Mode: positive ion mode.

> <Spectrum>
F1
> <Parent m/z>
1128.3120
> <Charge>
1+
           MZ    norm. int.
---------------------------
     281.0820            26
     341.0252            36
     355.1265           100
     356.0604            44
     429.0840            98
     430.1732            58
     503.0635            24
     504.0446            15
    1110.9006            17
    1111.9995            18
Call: Reads as siloxane background ion. A better scan would help confirm this. (p = 0.93). Retention time: 25.4 min.

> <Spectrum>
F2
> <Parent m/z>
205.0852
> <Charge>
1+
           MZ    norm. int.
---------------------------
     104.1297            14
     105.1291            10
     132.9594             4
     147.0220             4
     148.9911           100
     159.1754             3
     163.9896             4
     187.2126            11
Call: Best ion formula, uncertain: C12H13O3+. Some main peaks are unassigned, so the spectrum may be mixed. Retention time: 25.0 min.

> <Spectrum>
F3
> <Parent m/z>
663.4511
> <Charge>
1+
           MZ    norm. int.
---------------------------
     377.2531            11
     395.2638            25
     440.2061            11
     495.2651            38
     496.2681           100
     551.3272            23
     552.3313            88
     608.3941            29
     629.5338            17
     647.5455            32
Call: [M+H]+ of C42H63O4P; best candidate, uncertain: Tris(2,4-di-tert-butylphenyl)phosphate, CC(C)(C)c1ccc(OP(=O)(Oc2ccc(C(C)(C)C)cc2C(C)(C)C)Oc2ccc(C(C)(C)C)cc2C(C)(C)C)c(C(C)(C)C)c1. Some main peaks are unassigned, so the spectrum may be mixed. Retention time: 24.5 min.

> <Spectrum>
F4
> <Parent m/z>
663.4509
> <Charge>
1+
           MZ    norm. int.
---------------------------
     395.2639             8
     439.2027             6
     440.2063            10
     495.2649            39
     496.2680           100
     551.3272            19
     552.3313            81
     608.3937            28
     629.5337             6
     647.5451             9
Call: [M+H]+ of C42H63O4P; best candidate, uncertain: Tris(2,4-di-tert-butylphenyl)phosphate, CC(C)(C)c1ccc(OP(=O)(Oc2ccc(C(C)(C)C)cc2C(C)(C)C)Oc2ccc(C(C)(C)C)cc2C(C)(C)C)c(C(C)(C)C)c1. Retention time: 26.3 min.

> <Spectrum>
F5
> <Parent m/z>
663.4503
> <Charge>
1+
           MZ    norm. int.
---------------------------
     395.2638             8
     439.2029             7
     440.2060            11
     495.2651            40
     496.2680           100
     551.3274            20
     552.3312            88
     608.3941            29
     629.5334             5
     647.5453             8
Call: [M+H]+ of C42H63O4P; best candidate, uncertain: Tris(2,4-di-tert-butylphenyl)phosphate, CC(C)(C)c1ccc(OP(=O)(Oc2ccc(C(C)(C)C)cc2C(C)(C)C)Oc2ccc(C(C)(C)C)cc2C(C)(C)C)c(C(C)(C)C)c1. Retention time: 27.0 min.

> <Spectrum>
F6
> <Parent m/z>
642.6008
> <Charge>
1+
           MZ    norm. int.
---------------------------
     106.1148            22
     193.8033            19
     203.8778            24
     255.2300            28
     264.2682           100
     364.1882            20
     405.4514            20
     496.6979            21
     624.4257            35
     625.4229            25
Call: Best ion formula, uncertain: C39H80NO5+. Retention time: 25.1 min.

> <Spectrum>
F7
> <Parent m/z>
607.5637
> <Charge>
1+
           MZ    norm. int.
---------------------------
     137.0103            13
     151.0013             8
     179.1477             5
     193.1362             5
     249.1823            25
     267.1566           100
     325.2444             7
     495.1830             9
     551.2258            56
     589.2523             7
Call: Ion formula C39H75O4+; adduct and structure open. A better scan would help confirm this. Retention time: 25.1 min.

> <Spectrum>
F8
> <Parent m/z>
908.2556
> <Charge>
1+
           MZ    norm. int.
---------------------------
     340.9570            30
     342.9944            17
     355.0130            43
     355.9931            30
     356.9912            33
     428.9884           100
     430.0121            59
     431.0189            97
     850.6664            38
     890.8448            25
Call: Reads as siloxane background ion. A better scan would help confirm this. (p = 0.93). Retention time: 24.1 min.

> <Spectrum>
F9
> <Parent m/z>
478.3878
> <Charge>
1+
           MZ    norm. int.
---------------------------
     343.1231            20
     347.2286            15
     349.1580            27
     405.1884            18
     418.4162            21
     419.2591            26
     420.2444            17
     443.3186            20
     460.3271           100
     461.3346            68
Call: Best ion formula, uncertain: C29H52NO4+. Some main peaks are unassigned, so the spectrum may be mixed. Retention time: 26.8 min.

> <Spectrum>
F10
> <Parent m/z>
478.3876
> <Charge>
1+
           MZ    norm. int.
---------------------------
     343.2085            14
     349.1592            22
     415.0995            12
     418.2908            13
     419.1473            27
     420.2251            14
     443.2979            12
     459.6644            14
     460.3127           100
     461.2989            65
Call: Best ion formula, uncertain: C29H52NO4+. Some main peaks are unassigned, so the spectrum may be mixed. Retention time: 25.5 min.

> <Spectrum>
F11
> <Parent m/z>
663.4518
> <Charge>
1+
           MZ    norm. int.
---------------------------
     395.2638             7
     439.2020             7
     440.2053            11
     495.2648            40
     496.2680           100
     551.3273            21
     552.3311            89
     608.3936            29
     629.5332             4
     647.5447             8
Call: [M+H]+ of C42H63O4P; best candidate, uncertain: Tris(2,4-di-tert-butylphenyl)phosphate, CC(C)(C)c1ccc(OP(=O)(Oc2ccc(C(C)(C)C)cc2C(C)(C)C)Oc2ccc(C(C)(C)C)cc2C(C)(C)C)c(C(C)(C)C)c1. Retention time: 27.5 min.

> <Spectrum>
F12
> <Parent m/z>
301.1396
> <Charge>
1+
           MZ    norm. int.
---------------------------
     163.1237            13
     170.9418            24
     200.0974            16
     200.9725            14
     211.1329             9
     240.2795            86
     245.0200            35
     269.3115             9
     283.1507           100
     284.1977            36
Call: Ion formula C16H22NaO4+; adduct and structure open. Another ion of the same compound would help confirm this. Retention time: 25.0 min.

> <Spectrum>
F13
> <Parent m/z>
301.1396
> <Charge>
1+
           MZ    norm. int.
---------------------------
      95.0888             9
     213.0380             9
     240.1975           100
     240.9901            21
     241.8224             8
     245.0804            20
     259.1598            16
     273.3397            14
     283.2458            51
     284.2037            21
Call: Ion formula C16H22NaO4+; adduct and structure open. Another ion of the same compound would help confirm this. Retention time: 24.2 min.

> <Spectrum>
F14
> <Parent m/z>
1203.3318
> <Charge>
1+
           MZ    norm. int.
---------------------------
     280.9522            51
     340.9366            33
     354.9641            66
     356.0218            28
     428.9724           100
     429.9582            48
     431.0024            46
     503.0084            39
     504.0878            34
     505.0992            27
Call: Reads as siloxane background ion. A better scan would help confirm this. (p = 0.93). Retention time: 25.7 min.

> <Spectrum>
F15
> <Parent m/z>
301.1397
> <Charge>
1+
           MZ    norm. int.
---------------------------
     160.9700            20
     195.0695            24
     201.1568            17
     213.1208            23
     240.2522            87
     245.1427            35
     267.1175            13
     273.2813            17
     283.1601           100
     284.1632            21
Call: Ion formula C16H22NaO4+; adduct and structure open. Another ion of the same compound would help confirm this. Retention time: 24.6 min.

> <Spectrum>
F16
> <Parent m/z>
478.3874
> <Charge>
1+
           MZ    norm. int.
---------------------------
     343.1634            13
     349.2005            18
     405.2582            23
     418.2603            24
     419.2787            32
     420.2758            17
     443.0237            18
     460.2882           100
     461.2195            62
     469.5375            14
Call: Best ion formula, uncertain: C29H52NO4+. A better scan would help confirm this. Some main peaks are unassigned, so the spectrum may be mixed. Retention time: 27.1 min.

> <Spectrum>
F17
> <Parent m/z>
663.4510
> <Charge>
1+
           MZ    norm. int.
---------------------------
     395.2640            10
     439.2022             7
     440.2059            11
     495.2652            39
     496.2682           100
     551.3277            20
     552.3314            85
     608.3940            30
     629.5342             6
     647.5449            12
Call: [M+H]+ of C42H63O4P; best candidate, uncertain: Tris(2,4-di-tert-butylphenyl)phosphate, CC(C)(C)c1ccc(OP(=O)(Oc2ccc(C(C)(C)C)cc2C(C)(C)C)Oc2ccc(C(C)(C)C)cc2C(C)(C)C)c(C(C)(C)C)c1. Retention time: 25.6 min.

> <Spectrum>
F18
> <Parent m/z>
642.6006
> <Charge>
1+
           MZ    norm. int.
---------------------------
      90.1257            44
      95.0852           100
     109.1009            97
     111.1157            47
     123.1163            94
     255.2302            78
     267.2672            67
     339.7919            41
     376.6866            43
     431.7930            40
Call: Best ion formula, uncertain: C39H80NO5+. Retention time: 25.0 min.

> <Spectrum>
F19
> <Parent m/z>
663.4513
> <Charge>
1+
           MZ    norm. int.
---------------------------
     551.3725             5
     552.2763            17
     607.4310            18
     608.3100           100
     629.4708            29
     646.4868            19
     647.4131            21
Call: Ion formula C42H64O4P+; adduct and structure open. A better scan would help confirm this. Some main peaks are unassigned, so the spectrum may be mixed. Retention time: 24.7 min.

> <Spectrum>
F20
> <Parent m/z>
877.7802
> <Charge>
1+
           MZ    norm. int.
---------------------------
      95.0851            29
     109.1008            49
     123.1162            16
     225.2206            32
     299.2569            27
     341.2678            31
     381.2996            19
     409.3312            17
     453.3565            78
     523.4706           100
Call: Fragments with one fitting formula: 123.1162 C9H15+, 109.1008 C8H13+, 95.0851 C7H11+. Retention time: 26.3 min.

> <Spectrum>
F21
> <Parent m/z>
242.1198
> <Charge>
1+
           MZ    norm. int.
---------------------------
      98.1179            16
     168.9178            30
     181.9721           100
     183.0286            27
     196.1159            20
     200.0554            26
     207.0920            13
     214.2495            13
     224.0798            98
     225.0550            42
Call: Mass differences fit CH2O2 to 196.1159. Retention time: 26.5 min.

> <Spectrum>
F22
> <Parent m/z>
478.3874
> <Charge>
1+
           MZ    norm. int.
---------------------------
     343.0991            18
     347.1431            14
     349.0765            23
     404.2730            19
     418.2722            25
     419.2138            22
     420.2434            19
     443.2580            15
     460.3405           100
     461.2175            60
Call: Best ion formula, uncertain: C29H52NO4+. Some main peaks are unassigned, so the spectrum may be mixed. Retention time: 27.4 min.

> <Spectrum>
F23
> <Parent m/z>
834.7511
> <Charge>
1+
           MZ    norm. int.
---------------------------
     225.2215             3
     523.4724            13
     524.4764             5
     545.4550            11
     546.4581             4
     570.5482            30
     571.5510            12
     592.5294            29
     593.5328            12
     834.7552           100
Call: Best ion formula, uncertain: C52H100NO6+. A better scan would help confirm this. Retention time: 27.5 min.

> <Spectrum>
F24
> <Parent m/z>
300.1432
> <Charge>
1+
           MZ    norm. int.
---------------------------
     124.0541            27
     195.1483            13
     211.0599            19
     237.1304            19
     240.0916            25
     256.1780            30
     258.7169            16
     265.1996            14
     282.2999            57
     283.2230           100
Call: No annotation. Retention time: 24.9 min.

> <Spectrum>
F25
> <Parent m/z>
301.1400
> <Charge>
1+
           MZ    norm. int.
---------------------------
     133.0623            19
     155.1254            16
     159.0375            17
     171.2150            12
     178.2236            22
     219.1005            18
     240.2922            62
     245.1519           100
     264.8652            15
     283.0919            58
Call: Best ion formula, uncertain: C16H22NaO4+. Retention time: 25.7 min.

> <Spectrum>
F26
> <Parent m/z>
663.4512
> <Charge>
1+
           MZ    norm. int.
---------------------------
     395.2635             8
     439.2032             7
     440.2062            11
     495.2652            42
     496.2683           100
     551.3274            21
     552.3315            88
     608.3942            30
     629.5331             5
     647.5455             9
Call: [M+H]+ of C42H63O4P; best candidate, uncertain: Tris(2,4-di-tert-butylphenyl)phosphate, CC(C)(C)c1ccc(OP(=O)(Oc2ccc(C(C)(C)C)cc2C(C)(C)C)Oc2ccc(C(C)(C)C)cc2C(C)(C)C)c(C(C)(C)C)c1. Retention time: 26.8 min.

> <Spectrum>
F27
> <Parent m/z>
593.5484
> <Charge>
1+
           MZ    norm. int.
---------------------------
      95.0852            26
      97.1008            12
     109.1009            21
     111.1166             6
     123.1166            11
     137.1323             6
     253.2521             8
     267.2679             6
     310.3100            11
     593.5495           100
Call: Best ion formula, uncertain: C38H73O4+. Retention time: 24.6 min.

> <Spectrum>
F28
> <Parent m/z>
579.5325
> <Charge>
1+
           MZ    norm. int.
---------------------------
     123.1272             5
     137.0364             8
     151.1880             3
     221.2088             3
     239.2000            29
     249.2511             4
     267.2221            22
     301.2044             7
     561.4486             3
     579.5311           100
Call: Ion formula C37H71O4+; adduct and structure open. A better scan would help confirm this. Retention time: 24.2 min.

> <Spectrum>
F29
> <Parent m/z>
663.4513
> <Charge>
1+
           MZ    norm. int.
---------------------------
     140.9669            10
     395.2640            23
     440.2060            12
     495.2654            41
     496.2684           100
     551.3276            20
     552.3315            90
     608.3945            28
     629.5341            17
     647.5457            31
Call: [M+H]+ of C42H63O4P; best candidate, uncertain: Tris(2,4-di-tert-butylphenyl)phosphate, CC(C)(C)c1ccc(OP(=O)(Oc2ccc(C(C)(C)C)cc2C(C)(C)C)Oc2ccc(C(C)(C)C)cc2C(C)(C)C)c(C(C)(C)C)c1. Some main peaks are unassigned, so the spectrum may be mixed. Retention time: 24.7 min.

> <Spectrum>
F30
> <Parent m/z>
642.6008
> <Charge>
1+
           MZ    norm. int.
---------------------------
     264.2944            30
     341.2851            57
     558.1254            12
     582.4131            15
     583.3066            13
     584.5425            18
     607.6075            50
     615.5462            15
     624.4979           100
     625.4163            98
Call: Best ion formula, uncertain: C39H80NO5+. Retention time: 25.1 min.

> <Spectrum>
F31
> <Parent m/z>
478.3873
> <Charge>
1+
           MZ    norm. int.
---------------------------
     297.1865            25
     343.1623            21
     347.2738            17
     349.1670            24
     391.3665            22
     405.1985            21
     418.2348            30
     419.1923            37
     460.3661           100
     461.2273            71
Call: Best ion formula, uncertain: C29H52NO4+. A better scan would help confirm this. Some main peaks are unassigned, so the spectrum may be mixed. Retention time: 26.3 min.

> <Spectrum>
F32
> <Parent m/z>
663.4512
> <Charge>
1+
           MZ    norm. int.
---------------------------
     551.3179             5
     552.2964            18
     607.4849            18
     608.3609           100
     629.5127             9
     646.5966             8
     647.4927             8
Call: Ion formula C42H64O4P+; adduct and structure open. A better scan would help confirm this. Some main peaks are unassigned, so the spectrum may be mixed. Retention time: 26.8 min.

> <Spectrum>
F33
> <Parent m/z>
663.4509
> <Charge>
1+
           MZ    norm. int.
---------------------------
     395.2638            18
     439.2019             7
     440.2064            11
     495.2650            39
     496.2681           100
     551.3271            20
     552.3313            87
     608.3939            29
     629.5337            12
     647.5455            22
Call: [M+H]+ of C42H63O4P; best candidate, uncertain: Tris(2,4-di-tert-butylphenyl)phosphate, CC(C)(C)c1ccc(OP(=O)(Oc2ccc(C(C)(C)C)cc2C(C)(C)C)Oc2ccc(C(C)(C)C)cc2C(C)(C)C)c(C(C)(C)C)c1. Retention time: 24.9 min.

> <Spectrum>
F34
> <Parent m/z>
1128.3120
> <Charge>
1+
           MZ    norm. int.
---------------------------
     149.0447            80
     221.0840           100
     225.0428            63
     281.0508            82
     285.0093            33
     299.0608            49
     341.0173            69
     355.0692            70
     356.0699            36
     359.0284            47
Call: Unassigned. Retention time: 25.4 min.

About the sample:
Species: Homo sapiens
Mass spectrometer: LTQ Velos ETD
Preparation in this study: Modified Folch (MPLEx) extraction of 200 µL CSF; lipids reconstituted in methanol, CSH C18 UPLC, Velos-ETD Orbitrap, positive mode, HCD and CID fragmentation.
Clinical group: undiagnosed disease patient or family member
Method: lipidomics LC-MS/MS positive mode
Material: cerebrospinal fluid
Title: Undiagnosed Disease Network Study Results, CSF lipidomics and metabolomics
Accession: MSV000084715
